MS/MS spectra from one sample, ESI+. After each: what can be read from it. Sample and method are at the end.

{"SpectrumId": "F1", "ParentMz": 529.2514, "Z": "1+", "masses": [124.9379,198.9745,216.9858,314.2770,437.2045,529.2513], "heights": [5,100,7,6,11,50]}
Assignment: Not annotated. RT = 10.8 min

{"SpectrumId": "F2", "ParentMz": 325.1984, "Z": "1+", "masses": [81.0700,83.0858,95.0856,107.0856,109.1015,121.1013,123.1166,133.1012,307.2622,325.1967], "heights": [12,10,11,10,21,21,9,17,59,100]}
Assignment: Small ions: 123.1166 C9H15+, 121.1013 C9H13+, 109.1015 C8H13+, 107.0856 C8H11+, 95.0856 C7H11+, 83.0858 C6H11+, 81.0700 C6H9+. RT = 10.8 min

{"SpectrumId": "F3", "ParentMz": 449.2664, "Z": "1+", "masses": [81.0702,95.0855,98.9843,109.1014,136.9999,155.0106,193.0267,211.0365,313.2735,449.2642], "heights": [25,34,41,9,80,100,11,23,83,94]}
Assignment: Small ions: 109.1014 C8H13+, 95.0855 C7H11+, 81.0702 C6H9+. RT = 10.7 min

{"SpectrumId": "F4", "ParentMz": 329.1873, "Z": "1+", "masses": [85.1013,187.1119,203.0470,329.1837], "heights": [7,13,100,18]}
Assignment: Small ions: 85.1013 C6H13+. RT = 10.8 min

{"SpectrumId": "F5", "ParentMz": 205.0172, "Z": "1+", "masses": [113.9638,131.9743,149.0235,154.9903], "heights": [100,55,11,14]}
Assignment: Likely inorganic or metal-containing ion. (p = 0.80). RT = 10.9 min

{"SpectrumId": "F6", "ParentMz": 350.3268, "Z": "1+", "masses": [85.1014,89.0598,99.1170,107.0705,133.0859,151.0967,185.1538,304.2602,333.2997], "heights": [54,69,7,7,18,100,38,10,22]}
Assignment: Small ions: 151.0967 C6H15O4+, 107.0705 C4H11O3+, 99.1170 C7H15+, 89.0598 C4H9O2+, 85.1014 C6H13+. Often a marker: 89.0598 (polyethylene glycol unit); isomers are possible. RT = 10.8 min

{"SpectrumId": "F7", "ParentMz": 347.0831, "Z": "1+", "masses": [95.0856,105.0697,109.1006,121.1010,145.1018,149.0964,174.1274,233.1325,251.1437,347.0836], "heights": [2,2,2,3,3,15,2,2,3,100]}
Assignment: Small ions: 121.1010 C9H13+, 109.1006 C8H13+, 105.0697 C8H9+, 95.0856 C7H11+. RT = 10.9 min

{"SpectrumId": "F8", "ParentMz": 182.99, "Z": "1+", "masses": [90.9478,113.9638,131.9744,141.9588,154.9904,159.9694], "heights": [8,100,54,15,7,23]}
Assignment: Likely inorganic or metal-containing ion. (p = 0.80). RT = 10.8 min

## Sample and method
Source given for the study: environmental samples
Acquired on: Q Exactive
Sample: material: seawater dissolved organic matter; method: C18 reverse phase, positive ESI, Q Exactive; extract: PPL solid-phase extraction, methanol elution
Data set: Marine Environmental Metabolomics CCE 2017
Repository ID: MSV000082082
